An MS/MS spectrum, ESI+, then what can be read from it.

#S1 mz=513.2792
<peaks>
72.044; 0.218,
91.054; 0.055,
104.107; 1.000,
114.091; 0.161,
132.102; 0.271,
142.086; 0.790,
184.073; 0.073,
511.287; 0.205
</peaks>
Low-mass fragments fit 104.107 C5H14NO+, 91.054 C7H7+, 72.044 C3H6NO+. Commonly read as 104.107 (choline), though other structures fit. Candidate ion formulas, none certain: C25H41N2O9+ 0.12. tR 11.9 min.

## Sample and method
Species: Orbicella faveolata
MS platform: impact II
Preparation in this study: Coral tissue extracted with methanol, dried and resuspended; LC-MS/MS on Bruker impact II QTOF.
Run details: setting: ECA; time: Fall; material: coral tissue extract; health: healthy (SCTLD absent)
Study: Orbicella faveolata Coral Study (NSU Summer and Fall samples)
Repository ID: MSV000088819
